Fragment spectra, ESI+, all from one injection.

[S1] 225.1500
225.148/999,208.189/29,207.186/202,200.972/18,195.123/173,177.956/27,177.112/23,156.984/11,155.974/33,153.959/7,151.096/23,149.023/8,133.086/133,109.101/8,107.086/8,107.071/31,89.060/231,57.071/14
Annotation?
Small ions: 133.086 C6H13O3+, 107.071 C4H11O3+, 89.060 C4H9O2+. Possible markers: 133.086 (polyethylene glycol unit), 89.060 (polyethylene glycol unit). Formula: undetermined. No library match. Retention time: 14.7 min.

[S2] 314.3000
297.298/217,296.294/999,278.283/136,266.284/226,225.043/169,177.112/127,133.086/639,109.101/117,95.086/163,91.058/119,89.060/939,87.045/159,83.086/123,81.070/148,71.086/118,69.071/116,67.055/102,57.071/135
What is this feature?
Small ions: 95.086 C7H11+, 89.060 C4H9O2+, 87.045 C4H7O2+, 83.086 C6H11+, 81.070 C6H9+. Possible markers: 89.060 (polyethylene glycol unit). Formula: undetermined. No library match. Retention time: 14.7 min.

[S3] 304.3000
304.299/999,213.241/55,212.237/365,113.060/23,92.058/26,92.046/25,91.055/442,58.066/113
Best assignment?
Ion formula probably C21H38N+. The call may need more than this one scan. Retention time: 14.7 min.
Structure candidates for C21H38N [M]+, most likely first: Benzododecinium, CCCCCCCCCCCC[N+](C)(C)Cc1ccccc1, p=53%; something else, p=47%

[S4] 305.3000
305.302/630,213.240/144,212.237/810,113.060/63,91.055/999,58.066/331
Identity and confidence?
Small ions: 91.055 C7H7+. Possible markers: 91.055 (benzyl or tropylium). Formula: undetermined. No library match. Retention time: 14.7 min.

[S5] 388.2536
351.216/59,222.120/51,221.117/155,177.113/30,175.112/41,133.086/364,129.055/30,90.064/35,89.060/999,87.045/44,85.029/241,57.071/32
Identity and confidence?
Likely Octaethylene glycol, OCCOCCOCCOCCOCCOCCOCCOCCO or a close isomer (C16H34O9, [M+NH4]+). Likely class: Organooxygen compounds. Retention time: 14.7 min.
Structure candidates for C16H34O9 [M+NH4]+, most likely first: Octaethylene glycol, OCCOCCOCCOCCOCCOCCOCCOCCO, p=43%; something else, p=57%

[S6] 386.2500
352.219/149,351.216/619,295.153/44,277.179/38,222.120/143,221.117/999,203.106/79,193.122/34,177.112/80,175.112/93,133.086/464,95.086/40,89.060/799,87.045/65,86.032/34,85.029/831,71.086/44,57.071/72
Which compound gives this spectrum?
Small ions: 133.086 C6H13O3+, 89.060 C4H9O2+, 87.045 C4H7O2+, 85.029 C4H5O2+. Possible markers: 133.086 (polyethylene glycol unit), 89.060 (polyethylene glycol unit). Formula: undetermined. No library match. Retention time: 14.7 min.

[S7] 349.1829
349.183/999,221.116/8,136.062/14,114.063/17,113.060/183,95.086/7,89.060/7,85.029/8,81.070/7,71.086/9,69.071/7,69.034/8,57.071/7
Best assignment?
Likely heptaethylene glycol, OCCOCCOCCOCCOCCOCCOCCO (C14H30O8, [M+Na]+). Likely class: Organooxygen compounds. This ion alone may not settle the call. Retention time: 14.8 min.

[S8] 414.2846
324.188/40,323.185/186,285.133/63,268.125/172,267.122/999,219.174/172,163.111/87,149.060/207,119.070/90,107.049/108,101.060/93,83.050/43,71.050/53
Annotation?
The ion is C22H40NO6+. This ion alone may not settle the call. Much of the strong signal is not assigned to this ion. Retention time: 14.8 min.

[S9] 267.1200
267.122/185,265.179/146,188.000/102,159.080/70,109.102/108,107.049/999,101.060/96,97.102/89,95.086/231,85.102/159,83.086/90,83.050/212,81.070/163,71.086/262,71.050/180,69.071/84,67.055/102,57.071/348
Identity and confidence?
Ion formula probably C12H20NaO5+. The call may need more than this one scan. Retention time: 14.8 min.

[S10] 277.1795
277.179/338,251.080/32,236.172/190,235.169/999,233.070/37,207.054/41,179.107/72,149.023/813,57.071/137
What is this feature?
Mass differences fit C2H2O to 235.169. C17H25O3+; most likely C17H24O3 as [M+H]+. No structure assigned. Retention time: 14.8 min.

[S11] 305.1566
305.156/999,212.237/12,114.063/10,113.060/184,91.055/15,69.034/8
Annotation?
Likely Hexaethylene glycol, OCCOCCOCCOCCOCCOCCO (C12H26O7, [M+Na]+). Likely class: Organooxygen compounds. This ion alone may not settle the call. Retention time: 14.8 min.

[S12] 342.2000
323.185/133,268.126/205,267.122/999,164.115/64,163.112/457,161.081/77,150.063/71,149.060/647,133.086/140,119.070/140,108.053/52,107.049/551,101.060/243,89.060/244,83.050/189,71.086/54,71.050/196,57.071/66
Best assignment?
Small ions: 107.049 C7H7O+, 101.060 C5H9O2+, 89.060 C4H9O2+, 83.050 C5H7O+, 71.050 C4H7O+. Possible markers: 89.060 (polyethylene glycol unit). Formula: undetermined. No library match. Retention time: 14.8 min.

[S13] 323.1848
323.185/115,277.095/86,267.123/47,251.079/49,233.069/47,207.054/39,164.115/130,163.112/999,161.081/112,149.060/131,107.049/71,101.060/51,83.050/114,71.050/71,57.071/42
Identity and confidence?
Small ions: 107.049 C7H7O+, 101.060 C5H9O2+, 83.050 C5H7O+, 71.050 C4H7O+. Formula: undetermined. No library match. Retention time: 14.8 min.

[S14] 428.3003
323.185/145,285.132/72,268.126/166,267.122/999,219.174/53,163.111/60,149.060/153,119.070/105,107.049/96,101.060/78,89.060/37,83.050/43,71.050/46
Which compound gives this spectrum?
Small ions: 119.070 C5H11O3+, 107.049 C7H7O+, 101.060 C5H9O2+. Formula: undetermined. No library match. Retention time: 14.8 min.

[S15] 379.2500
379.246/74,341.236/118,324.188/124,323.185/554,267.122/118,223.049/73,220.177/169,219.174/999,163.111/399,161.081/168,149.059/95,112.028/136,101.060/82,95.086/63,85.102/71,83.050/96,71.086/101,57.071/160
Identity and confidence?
Small ions: 101.060 C5H9O2+, 85.102 C6H13+, 83.050 C5H7O+, 71.086 C5H11+, 57.071 C4H9+. Formula: undetermined. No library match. Retention time: 14.9 min.

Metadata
Organism: Theonella swinhoei
Mass spectrometer: Q Exactive
Preparation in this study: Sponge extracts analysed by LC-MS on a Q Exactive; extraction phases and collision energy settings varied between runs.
Project: Theonella swinhoei (white chemotype)
MassIVE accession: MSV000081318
